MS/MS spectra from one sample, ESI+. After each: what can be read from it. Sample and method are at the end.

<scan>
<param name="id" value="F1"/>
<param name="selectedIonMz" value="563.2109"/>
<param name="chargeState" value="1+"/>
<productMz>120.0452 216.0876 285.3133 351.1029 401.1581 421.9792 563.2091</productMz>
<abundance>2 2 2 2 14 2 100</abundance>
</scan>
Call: Best ion formula, uncertain: C26H36NaO12+. A better scan would help confirm this. Elutes at 219 s.
Annotated peaks: 401.1581 C20H26NaO7+; 563.2091 C26H36NaO12+ (precursor)

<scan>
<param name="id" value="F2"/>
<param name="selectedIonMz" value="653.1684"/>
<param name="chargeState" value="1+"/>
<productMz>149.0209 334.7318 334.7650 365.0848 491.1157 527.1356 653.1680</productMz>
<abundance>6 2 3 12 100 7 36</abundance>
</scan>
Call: Best ion formula, uncertain: C27H34NaO17+. Elutes at 224 s.
Annotated peaks: 149.0209 C6H6NaO3+; 365.0848 C15H18NaO9+; 491.1157 C21H24NaO12+; 527.1356 C21H28NaO14+; 653.1680 C27H34NaO17+ (precursor)

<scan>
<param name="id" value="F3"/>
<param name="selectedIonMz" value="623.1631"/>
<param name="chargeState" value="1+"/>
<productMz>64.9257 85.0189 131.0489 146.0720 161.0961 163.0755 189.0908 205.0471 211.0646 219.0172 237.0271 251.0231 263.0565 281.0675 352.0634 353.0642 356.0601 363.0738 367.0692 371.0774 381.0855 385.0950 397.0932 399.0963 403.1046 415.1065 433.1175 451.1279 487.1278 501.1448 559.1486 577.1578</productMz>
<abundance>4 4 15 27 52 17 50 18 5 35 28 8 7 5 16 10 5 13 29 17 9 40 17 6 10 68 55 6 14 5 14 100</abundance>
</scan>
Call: Mass differences fit CH2O2 to 577.1578, CH2O2 + H2O to 559.1486. Elutes at 228 s.

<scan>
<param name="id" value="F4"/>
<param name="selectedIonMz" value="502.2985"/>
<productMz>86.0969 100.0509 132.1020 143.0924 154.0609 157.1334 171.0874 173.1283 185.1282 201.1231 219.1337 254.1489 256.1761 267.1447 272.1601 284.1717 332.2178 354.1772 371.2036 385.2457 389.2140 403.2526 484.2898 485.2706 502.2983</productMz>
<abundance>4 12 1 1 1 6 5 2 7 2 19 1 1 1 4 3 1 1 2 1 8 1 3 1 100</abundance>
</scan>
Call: Ion formula C23H45NNaO9+; adduct and structure open. Another ion of the same compound would help confirm this. Elutes at 263 s.

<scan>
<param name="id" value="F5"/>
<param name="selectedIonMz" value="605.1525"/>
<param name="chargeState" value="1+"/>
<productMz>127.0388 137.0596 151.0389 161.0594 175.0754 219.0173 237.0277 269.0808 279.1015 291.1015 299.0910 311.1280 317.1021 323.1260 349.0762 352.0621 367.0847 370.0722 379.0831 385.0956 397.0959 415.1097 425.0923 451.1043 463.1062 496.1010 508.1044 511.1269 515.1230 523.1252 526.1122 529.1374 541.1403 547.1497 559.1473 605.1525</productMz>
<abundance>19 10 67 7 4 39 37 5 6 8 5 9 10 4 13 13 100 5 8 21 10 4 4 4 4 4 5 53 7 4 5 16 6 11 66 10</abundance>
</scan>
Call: Mass differences fit CH2O2 to 559.1473. Fragments with one fitting formula: 137.0596 C8H9O2+. Elutes at 263 s.

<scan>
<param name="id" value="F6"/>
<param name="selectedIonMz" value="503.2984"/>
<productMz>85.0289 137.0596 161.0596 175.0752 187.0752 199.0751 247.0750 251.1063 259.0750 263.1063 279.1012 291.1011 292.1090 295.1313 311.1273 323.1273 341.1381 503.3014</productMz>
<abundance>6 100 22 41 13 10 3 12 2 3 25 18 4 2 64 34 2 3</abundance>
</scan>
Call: Likely formula C27H44O7 ([M+Na]+, ion C27H44NaO7+). Another ion of the same compound would help confirm this. Elutes at 263 s.
Annotated peaks: 85.0289 C4H5O2+; 137.0596 C8H9O2+; 161.0596 C10H9O2+; 175.0752 C11H11O2+; 187.0752 C12H11O2+; 199.0751 C13H11O2+; 251.1063 C17H15O2+; 503.3014 C27H44NaO7+ (precursor)

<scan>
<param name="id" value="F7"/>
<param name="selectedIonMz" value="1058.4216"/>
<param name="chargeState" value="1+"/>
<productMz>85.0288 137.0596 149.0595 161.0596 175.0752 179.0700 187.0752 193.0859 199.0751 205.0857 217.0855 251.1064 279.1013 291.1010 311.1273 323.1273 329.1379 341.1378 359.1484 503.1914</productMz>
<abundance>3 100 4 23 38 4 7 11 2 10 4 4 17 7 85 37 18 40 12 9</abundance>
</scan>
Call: Best ion formula, uncertain: C52H68NO22+. Elutes at 264 s.
Annotated peaks: 137.0596 C8H9O2+; 161.0596 C10H9O2+; 175.0752 C11H11O2+; 187.0752 C12H11O2+; 193.0859 C11H13O3+; 205.0857 C12H13O3+; 279.1013 C18H15O3+; 291.1010 C19H15O3+; 311.1273 C19H19O4+; 323.1273 C20H19O4+; 329.1379 C19H21O5+; 341.1378 C20H21O5+; 359.1484 C20H23O6+; 503.1914 C26H31O10+

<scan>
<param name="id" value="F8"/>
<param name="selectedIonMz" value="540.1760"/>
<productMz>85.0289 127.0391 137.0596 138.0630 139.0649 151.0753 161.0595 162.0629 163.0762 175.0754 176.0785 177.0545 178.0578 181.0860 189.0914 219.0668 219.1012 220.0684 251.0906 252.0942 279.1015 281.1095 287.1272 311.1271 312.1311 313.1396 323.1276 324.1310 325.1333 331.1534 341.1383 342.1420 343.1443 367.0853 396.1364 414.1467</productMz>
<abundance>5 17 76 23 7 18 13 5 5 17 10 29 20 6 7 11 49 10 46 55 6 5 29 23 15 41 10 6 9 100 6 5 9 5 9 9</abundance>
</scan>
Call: Fragments with one fitting formula: 151.0753 C9H11O2+, 137.0596 C8H9O2+. Elutes at 265 s.

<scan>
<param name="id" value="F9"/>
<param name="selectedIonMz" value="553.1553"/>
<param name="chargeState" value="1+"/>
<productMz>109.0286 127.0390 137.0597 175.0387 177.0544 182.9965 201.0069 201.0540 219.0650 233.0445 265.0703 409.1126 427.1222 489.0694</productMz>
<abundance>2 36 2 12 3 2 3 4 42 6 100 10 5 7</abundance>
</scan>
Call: Likely formula C25H28O14 ([M+H]+, ion C25H29O14+). Elutes at 269 s.
Annotated peaks: 175.0387 C10H7O3+; 201.0540 C12H9O3+; 219.0650 C12H11O4+; 233.0445 C12H9O5+; 265.0703 C13H13O6+; 409.1126 C19H21O10+

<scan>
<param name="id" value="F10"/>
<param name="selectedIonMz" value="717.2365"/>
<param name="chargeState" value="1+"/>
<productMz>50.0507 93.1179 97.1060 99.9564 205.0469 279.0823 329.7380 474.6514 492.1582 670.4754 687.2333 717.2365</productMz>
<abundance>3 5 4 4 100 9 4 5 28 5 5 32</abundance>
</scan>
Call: Ion formula C33H42NaO16+; adduct and structure open. A better scan would help confirm this. Elutes at 274 s.
Annotated peaks: 205.0469 C9H10NaO4+; 717.2365 C33H42NaO16+ (precursor)

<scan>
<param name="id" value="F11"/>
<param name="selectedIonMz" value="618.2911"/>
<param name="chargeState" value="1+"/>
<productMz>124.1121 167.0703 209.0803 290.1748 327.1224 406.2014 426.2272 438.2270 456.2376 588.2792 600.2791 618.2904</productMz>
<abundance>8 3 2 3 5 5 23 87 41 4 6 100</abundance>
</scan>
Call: Best ion formula, uncertain: C32H44NO11+. Elutes at 278 s.
Annotated peaks: 124.1121 C8H14N+; 327.1224 C19H19O5+; 406.2014 C25H28NO4+; 426.2272 C25H32NO5+; 438.2270 C26H32NO5+; 456.2376 C26H34NO6+; 588.2792 C31H42NO10+; 600.2791 C32H42NO10+; 618.2904 C32H44NO11+ (precursor)

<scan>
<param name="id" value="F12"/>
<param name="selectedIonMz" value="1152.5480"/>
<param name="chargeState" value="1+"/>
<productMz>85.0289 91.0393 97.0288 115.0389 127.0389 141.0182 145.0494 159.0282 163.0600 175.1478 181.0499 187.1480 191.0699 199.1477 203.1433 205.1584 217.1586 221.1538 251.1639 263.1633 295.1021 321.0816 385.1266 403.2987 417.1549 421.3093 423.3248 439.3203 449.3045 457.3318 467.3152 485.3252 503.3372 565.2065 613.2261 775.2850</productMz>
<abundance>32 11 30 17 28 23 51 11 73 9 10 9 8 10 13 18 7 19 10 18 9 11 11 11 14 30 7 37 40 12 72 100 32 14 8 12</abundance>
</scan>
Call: Fragments with one fitting formula: 163.0600 C6H11O5+, 145.0494 C6H9O4+, 141.0182 C6H5O4+, 115.0389 C5H7O3+, 97.0288 C5H5O2+, 91.0393 C3H7O3+. Commonly read as 163.0600 (hexose oxonium), though other structures fit. Elutes at 278 s.

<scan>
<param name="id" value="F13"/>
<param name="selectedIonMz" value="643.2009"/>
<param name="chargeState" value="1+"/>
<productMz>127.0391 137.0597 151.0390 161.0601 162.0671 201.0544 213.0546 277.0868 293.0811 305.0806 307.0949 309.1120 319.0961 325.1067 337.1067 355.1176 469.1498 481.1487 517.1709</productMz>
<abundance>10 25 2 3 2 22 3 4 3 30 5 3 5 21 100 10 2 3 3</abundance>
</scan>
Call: Likely formula C32H34O14 ([M+H]+, ion C32H35O14+). Elutes at 279 s.
Chance of each structure for C32H34O14 [M+H]+: COc1cc(C2Oc3c(OC)cc(C=CC(=O)OCC4OC(Oc5c(C)occc5=O)C(O)C(O)C4O)cc3C2CO)ccc1O (in silico): 12%; none of these: 88%
Annotated peaks: 137.0597 C8H9O2+; 201.0544 C12H9O3+; 277.0868 C18H13O3+; 305.0806 C19H13O4+; 319.0961 C20H15O4+; 325.1067 C19H17O5+; 337.1067 C20H17O5+; 355.1176 C20H19O6+

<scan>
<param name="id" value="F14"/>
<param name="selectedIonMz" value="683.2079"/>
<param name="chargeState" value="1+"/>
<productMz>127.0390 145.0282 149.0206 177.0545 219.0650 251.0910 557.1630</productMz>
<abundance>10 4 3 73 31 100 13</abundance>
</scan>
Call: Ranked ion formulas (unconfirmed): C33H35N2O14+ (92% of fragment height); C36H36NaO12+ (97% of fragment height). Elutes at 285 s.

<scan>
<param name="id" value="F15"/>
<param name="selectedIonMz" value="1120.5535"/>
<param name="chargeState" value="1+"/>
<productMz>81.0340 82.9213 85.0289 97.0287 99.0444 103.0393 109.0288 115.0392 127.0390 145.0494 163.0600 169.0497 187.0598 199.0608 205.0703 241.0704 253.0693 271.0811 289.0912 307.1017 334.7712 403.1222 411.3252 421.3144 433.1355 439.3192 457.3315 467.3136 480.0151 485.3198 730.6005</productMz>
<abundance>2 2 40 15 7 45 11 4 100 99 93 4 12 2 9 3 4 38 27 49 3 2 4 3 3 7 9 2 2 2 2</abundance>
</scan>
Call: Likely formula C53H82O24 ([M+NH4]+, ion C53H86NO24+). Likely class: Prenol lipids. Elutes at 286 s.
Annotated peaks: 85.0289 C4H5O2+; 97.0287 C5H5O2+; 99.0444 C5H7O2+; 103.0393 C4H7O3+; 109.0288 C6H5O2+; 145.0494 C6H9O4+; 163.0600 C6H11O5+; 169.0497 C8H9O4+; 187.0598 C8H11O5+; 205.0703 C8H13O6+; 271.0811 C12H15O7+; 289.0912 C12H17O8+; 307.1017 C12H19O9+; 457.3315 C29H45O4+

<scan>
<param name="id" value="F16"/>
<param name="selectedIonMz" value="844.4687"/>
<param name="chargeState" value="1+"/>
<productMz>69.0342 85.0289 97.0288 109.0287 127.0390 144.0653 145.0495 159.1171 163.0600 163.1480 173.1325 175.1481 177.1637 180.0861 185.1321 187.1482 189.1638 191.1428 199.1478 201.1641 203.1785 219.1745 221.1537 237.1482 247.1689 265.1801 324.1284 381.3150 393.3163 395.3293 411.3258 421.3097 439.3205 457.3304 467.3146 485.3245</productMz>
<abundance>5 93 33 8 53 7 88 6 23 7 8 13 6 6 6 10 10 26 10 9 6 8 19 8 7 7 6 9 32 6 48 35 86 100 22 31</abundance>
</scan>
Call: [M+NH4]+ of C42H66O16; a weak lead is CC1CCC2(C(=O)OC3OC(COC4OC(CO)C(O)C(O)C4O)C(O)C(O)C3O)CCC3(C)C(=CCC4C5(C)CCC(O)C(C)(C(=O)O)C5CCC43C)C2C1(C)O or something close to it. Likely class: Prenol lipids. Elutes at 292 s.
Annotated peaks: 69.0342 C4H5O+; 85.0289 C4H5O2+; 97.0288 C5H5O2+; 109.0287 C6H5O2+; 145.0495 C6H9O4+; 159.1171 C12H15+; 163.0600 C6H11O5+; 163.1480 C12H19+; 173.1325 C13H17+; 175.1481 C13H19+; 177.1637 C13H21+; 180.0861 C6H14NO5+; 185.1321 C14H17+; 187.1482 C14H19+; 189.1638 C14H21+; 191.1428 C13H19O+; 199.1478 C15H19+; 201.1641 C15H21+; 203.1785 C15H23+; 219.1745 C15H23O+; 221.1537 C14H21O2+; 237.1482 C14H21O3+; 247.1689 C16H23O2+; 265.1801 C16H25O3+; 324.1284 C12H22NO9+; 381.3150 C27H41O+; 393.3163 C28H41O+; 411.3258 C28H43O2+; 421.3097 C29H41O2+; 439.3205 C29H43O3+; 457.3304 C29H45O4+; 467.3146 C30H43O4+

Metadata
Organism: Saponaria officinalis
MS platform: Orbitrap Fusion
Study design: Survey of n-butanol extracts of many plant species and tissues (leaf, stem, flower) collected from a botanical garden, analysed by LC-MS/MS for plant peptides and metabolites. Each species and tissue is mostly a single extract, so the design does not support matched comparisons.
Setting: botanical garden, adult live plants
Material: stem
Study: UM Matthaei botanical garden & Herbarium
Tags: Plant peptides
Accession: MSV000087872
